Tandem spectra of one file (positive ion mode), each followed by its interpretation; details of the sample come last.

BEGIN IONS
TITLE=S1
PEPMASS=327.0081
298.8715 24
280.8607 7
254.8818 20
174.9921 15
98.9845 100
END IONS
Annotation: Best ion formula, uncertain: C9H19Cl3O4P+. RT = 31.4 min

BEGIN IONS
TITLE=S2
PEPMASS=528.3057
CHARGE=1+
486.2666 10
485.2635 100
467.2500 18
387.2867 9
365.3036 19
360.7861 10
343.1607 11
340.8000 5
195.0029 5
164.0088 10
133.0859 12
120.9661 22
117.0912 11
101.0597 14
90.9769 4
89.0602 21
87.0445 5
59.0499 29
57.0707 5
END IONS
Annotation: Composition C25H48NNaO7P+; not identified further. RT = 31.5 min

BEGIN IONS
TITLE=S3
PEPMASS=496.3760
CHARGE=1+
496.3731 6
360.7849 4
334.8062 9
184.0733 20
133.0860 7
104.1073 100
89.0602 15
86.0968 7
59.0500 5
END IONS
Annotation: Tentatively the lipid LPC O-17:0 (C25H54NO6P, [M+H]+). RT = 31.4 min.
Peak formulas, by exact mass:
  496.3731: precursor
  184.0733: C5H15NO4P+
  104.1073: C5H14NO+
  86.0968: C5H12N+
  59.0500: C3H7O+

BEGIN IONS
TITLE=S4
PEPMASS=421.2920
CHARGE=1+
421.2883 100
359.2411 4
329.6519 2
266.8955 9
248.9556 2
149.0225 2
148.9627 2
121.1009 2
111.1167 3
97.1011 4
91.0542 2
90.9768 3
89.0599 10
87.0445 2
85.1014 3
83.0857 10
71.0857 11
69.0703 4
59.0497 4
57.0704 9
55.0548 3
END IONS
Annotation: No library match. Formula: undetermined. Small ions: 111.1167 C8H15+, 97.1011 C7H13+, 91.0542 C7H7+, 89.0599 C4H9O2+, 87.0445 C4H7O2+, 85.1014 C6H13+, 83.0857 C6H11+, 71.0857 C5H11+, 69.0703 C5H9+, 59.0497 C3H7O+, 57.0704 C4H9+, 55.0548 C4H7+. Often a marker: 91.0542 (benzyl or tropylium), 89.0599 (polyethylene glycol unit); isomers are possible. RT = 31.5 min

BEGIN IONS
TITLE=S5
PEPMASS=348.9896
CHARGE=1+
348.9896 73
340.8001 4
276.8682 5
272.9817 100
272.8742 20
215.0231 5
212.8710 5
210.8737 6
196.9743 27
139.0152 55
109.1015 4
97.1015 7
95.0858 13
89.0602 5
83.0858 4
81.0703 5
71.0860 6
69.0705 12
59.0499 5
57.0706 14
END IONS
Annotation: Composition C9H18Cl3NaO4P+; not identified further. RT = 31.4 min

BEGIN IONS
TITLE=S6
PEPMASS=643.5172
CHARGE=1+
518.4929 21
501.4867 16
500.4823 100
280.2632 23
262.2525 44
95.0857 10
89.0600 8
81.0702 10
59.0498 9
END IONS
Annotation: Composition C36H72N2O5P+; not identified further. RT = 31.4 min

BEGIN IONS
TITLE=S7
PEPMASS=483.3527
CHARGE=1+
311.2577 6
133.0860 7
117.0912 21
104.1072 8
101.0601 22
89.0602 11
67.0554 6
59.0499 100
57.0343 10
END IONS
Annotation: Likely PPG (8), CC(O)COC(C)COC(C)COC(C)COC(C)COC(C)COC(C)COC(C)CO or a close isomer (C24H50O9, [M+H]+). Likely class: Organooxygen compounds. RT = 31.5 min.
Peak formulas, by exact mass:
  133.0860: C6H13O3+
  117.0912: C6H13O2+
  101.0601: C5H9O2+
  89.0602: C4H9O2+
  67.0554: C5H7+
  59.0499: C3H7O+
  57.0343: C3H5O+
Chance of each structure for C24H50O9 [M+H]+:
  PPG (8), CC(O)COC(C)COC(C)COC(C)COC(C)COC(C)COC(C)COC(C)CO, p=22%
  CC(O)COC(C)COC(C)COC(C)COCC(C)OCC(C)OCC(C)OCC(C)O, p=12%
  not listed, p=66%

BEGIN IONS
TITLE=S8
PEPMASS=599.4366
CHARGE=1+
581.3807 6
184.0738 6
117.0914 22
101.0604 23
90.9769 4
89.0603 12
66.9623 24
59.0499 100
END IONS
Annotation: [M+H]+ of C30H62O11; a weak lead is CC(O)COC(C)COC(C)COC(C)COC(C)COCC(C)OCC(C)OCC(C)OCC(C)OCC(C)O or something close to it. Likely class: Organooxygen compounds. RT = 31.5 min.
Peak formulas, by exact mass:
  117.0914: C6H13O2+
  101.0604: C5H9O2+
  89.0603: C4H9O2+
  59.0499: C3H7O+
Chance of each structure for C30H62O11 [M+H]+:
  PPG (10), CC(O)COC(C)COC(C)COC(C)COC(C)COC(C)COC(C)COC(C)COC(C)COC(C)CO, p=30%
  CC(O)COC(C)COC(C)COC(C)COC(C)COCC(C)OCC(C)OCC(C)OCC(C)OCC(C)O, p=13%
  not listed, p=57%

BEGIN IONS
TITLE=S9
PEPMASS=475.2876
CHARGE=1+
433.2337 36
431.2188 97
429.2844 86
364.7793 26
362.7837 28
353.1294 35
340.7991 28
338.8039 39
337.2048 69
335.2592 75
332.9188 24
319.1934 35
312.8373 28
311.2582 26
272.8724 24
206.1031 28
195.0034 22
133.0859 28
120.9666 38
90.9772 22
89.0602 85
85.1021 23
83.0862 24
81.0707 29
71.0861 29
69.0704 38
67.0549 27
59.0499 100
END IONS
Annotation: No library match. Formula: undetermined. Neutral losses: CH2O2 to 429.2844. Small ions: 133.0859 C6H13O3+, 89.0602 C4H9O2+, 83.0862 C6H11+, 71.0861 C5H11+, 69.0704 C5H9+, 67.0549 C5H7+. Often a marker: 133.0859 (polyethylene glycol unit), 89.0602 (polyethylene glycol unit); isomers are possible. RT = 31.4 min

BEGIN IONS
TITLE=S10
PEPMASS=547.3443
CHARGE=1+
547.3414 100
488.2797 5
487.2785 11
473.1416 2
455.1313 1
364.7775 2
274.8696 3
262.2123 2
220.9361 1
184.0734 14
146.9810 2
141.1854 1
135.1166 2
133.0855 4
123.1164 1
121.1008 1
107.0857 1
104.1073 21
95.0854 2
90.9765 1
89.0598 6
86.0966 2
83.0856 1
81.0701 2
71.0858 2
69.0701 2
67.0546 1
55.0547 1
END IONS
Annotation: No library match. Formula: undetermined. Small ions: 107.0857 C8H11+, 104.1073 C5H14NO+, 95.0854 C7H11+, 89.0598 C4H9O2+, 86.0966 C5H12N+, 83.0856 C6H11+, 81.0701 C6H9+, 71.0858 C5H11+, 69.0701 C5H9+. Often a marker: 104.1073 (choline), 89.0598 (polyethylene glycol unit); isomers are possible. RT = 31.4 min

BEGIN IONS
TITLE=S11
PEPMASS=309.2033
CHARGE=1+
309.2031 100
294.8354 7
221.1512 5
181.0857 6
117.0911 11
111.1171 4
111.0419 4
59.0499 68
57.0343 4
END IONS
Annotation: [M+Na]+ of C16H30O4; best candidate, uncertain: 2,2,4-Trimethyl-1,3-pentadienol diisobutyrate, CC(C)C(=O)OCC(C)(C)C(OC(=O)C(C)C)C(C)C. RT = 31.4 min.
Peak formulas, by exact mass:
  309.2031: precursor
  221.1512: C12H22NaO2+ loss of C4H8O2
  117.0911: C6H13O2+
  111.1171: C8H15+
  111.0419: C4H8NaO2+
  59.0499: C3H7O+
  57.0343: C3H5O+
Chance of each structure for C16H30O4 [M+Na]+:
  2,2,4-Trimethyl-1,3-pentadienol diisobutyrate, CC(C)C(=O)OCC(C)(C)C(OC(=O)C(C)C)C(C)C, p=52%
  not listed, p=48%

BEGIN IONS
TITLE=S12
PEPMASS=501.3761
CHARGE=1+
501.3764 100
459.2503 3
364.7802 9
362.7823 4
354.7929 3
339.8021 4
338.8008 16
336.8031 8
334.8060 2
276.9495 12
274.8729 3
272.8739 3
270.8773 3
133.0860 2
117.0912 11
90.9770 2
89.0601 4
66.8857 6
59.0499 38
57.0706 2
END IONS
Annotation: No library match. Formula: undetermined. Small ions: 117.0912 C6H13O2+, 89.0601 C4H9O2+. RT = 31.4 min

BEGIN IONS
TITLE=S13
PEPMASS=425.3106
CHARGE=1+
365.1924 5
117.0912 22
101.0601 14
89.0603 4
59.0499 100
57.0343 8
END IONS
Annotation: Likely PPG (7), CC(O)COC(C)COC(C)COC(C)COC(C)COC(C)COC(C)CO (C21H44O8, [M+H]+). RT = 31.4 min.
Peak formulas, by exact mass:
  117.0912: C6H13O2+
  101.0601: C5H9O2+
  89.0603: C4H9O2+ from *COC(C)CO
  59.0499: C3H7O+
  57.0343: C3H5O+
Chance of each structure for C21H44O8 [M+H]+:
  PPG (7), CC(O)COC(C)COC(C)COC(C)COC(C)COC(C)COC(C)CO, p=72%
  not listed, p=28%

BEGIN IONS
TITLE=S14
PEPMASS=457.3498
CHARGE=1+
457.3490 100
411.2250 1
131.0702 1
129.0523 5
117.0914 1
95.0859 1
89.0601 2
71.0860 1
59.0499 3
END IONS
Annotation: Best ion formula, uncertain: C24H50NaO6+. This ion alone may not settle the call. RT = 31.4 min.
Peak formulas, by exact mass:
  457.3490: precursor
  131.0702: C6H11O3+
  129.0523: C4H10NaO3+
  117.0914: C6H13O2+
  95.0859: C7H11+
  71.0860: C5H11+
  59.0499: C3H7O+

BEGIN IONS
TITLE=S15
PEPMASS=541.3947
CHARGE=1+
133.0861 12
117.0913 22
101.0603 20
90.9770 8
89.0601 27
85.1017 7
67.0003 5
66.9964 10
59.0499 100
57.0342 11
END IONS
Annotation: Likely PPG (9), CC(O)COC(C)COC(C)COC(C)COC(C)COC(C)COC(C)COC(C)COC(C)CO or a close isomer (C27H56O10, [M+H]+). RT = 31.4 min.
Peak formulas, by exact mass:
  133.0861: C6H13O3+
  117.0913: C6H13O2+
  101.0603: C5H9O2+
  89.0601: C4H9O2+
  85.1017: C6H13+
  59.0499: C3H7O+
  57.0342: C3H5O+
Chance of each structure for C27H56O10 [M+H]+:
  PPG (9), CC(O)COC(C)COC(C)COC(C)COC(C)COC(C)COC(C)COC(C)COC(C)CO, p=49%
  not listed, p=51%

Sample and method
Organism: Bathymodiolus brooksi
Mass spectrometer: Q Exactive
Preparation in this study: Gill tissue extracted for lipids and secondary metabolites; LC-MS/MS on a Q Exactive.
Material: gill tissue
Dataset: Bathymodiolus comp
Repository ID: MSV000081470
